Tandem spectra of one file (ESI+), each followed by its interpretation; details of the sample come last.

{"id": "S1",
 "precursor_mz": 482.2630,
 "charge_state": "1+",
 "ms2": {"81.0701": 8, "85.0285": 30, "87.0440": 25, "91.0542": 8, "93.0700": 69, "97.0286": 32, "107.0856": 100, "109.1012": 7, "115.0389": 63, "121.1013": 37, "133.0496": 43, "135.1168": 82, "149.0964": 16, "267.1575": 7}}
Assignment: Fragments with one fitting formula: 149.0964 C10H13O+, 135.1168 C10H15+, 133.0496 C5H9O4+, 121.1013 C9H13+, 115.0389 C5H7O3+, 109.1012 C8H13+, 107.0856 C8H11+, 97.0286 C5H5O2+, 93.0700 C7H9+, 91.0542 C7H7+, 87.0440 C4H7O2+, 85.0285 C4H5O2+, 81.0701 C6H9+. tR 2.2 min.

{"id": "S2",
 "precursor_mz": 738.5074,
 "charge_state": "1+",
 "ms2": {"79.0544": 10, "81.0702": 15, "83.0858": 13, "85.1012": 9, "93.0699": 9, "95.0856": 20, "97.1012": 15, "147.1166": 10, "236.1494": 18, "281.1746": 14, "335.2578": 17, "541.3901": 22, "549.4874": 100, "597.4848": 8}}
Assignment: C41H73NO8P+; most likely C41H72NO8P as [M+H]+. No structure assigned. This scan alone may not settle the call. (p = 0.92). tR 5.6 min.
Assigned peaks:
549.4874 C35H65O4+
541.3901 C34H53O5+
335.2578 C21H35O3+
281.1746 C16H25O4+
236.1494 C10H22NO5+
147.1166 C11H15+
97.1012 C7H13+
95.0856 C7H11+
93.0699 C7H9+
85.1012 C6H13+
83.0858 C6H11+
81.0702 C6H9+
79.0544 C6H7+

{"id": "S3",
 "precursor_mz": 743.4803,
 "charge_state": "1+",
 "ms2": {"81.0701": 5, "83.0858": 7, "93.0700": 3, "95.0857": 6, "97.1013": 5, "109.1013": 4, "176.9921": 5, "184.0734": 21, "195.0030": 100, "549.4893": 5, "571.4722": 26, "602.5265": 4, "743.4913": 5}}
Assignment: Fragments with one fitting formula: 97.1013 C7H13+, 95.0857 C7H11+, 83.0858 C6H11+. tR 7.7 min.

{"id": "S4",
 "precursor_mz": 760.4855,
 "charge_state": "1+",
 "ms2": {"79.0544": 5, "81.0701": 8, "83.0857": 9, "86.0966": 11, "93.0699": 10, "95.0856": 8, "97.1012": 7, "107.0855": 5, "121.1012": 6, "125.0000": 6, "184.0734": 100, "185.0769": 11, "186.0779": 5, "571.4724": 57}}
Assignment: Fragments with one fitting formula: 121.1012 C9H13+, 97.1012 C7H13+, 95.0856 C7H11+, 93.0699 C7H9+, 86.0966 C5H12N+, 83.0857 C6H11+, 81.0701 C6H9+, 79.0544 C6H7+. tR 7.7 min.

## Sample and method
Organism: Cucumis melo
MS platform: Q Exactive
Study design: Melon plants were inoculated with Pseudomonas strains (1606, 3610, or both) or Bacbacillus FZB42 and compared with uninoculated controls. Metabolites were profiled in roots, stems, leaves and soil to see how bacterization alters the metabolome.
Treatment: Bacillus FZB42
Material: leaf 3
Data set: bacterized plants
Repository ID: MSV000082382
